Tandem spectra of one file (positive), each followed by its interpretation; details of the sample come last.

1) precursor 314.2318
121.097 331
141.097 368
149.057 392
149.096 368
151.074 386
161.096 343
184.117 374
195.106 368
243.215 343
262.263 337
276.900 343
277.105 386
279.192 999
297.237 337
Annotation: Best ion formula, uncertain: C17H32NO4+. Another ion of the same compound would help confirm this. Some main peaks are unassigned, so the spectrum may be mixed. It comes off at 5.1 min.

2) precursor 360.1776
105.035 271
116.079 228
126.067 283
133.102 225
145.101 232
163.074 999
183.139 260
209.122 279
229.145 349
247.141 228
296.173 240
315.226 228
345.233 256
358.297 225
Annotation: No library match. Formula: undetermined. Small ions: 145.101 C11H13+. It comes off at 5.3 min.

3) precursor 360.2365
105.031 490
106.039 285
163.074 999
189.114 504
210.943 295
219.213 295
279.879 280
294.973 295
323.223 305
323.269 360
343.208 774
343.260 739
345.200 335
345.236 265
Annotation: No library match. Formula: undetermined. Neutral losses: NH3 to 343.208. It comes off at 5.4 min.

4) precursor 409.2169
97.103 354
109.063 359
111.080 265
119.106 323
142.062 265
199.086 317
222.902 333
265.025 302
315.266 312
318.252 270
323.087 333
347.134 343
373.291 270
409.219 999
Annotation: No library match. Formula: undetermined. Small ions: 119.106 C6H15O2+. It comes off at 5.4 min.

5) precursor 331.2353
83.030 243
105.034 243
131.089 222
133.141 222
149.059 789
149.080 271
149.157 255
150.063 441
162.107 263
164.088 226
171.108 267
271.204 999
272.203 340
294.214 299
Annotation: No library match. Formula: undetermined. It comes off at 5.9 min.

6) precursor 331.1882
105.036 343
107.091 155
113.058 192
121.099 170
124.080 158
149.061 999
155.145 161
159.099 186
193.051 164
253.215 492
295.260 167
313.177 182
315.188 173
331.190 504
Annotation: Composition C18H28NaO4+; not identified further. Another ion of the same compound would help confirm this. It comes off at 6.0 min.

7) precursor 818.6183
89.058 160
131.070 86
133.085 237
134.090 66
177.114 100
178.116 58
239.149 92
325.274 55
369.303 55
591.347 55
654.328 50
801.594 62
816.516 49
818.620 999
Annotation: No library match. Formula: undetermined. Neutral losses: NH3 to 801.594. It comes off at 7.7 min.

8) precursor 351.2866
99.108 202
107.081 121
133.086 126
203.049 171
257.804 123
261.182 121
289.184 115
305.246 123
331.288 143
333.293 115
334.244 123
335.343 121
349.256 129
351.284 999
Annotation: Composition C20H40NaO3+; not identified further. Another ion of the same compound would help confirm this. It comes off at 7.9 min.

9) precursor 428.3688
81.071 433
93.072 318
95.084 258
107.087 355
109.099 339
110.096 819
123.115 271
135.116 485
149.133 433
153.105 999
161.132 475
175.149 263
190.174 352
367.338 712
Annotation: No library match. Formula: undetermined. Small ions: 161.132 C12H17+, 149.133 C11H17+, 81.071 C6H9+. It comes off at 8.0 min.

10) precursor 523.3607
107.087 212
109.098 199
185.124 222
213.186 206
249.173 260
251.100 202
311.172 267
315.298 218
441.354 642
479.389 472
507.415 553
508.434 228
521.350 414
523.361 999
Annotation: Composition C28H52NaO7+; not identified further. Another ion of the same compound would help confirm this. Some main peaks are unassigned, so the spectrum may be mixed. It comes off at 8.1 min.

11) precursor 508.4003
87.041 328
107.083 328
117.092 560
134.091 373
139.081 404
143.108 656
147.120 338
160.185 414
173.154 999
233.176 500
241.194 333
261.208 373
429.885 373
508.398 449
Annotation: Best ion formula, uncertain: C30H54NO5+. Some main peaks are unassigned, so the spectrum may be mixed. It comes off at 8.5 min.

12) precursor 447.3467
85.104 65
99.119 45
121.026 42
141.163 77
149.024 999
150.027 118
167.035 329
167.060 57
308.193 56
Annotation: Ion C28H47O4+, likely [M+H]+ of C28H46O4; structure open. Likely class: Benzene and substituted derivatives. A better scan would help confirm this. It comes off at 9.6 min.
Fragment ions: 167.035 C8H7O4+ | 149.024 C8H5O3+ | 141.163 C10H21+

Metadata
Species: Homo sapiens
Mass spectrometer: maXis
Method: C18 positive ESI, maXis Q-TOF
Clinical group: healthy
Time: week 8
Material: skin swab, Arm
Treatment: personal products resumed
Dataset: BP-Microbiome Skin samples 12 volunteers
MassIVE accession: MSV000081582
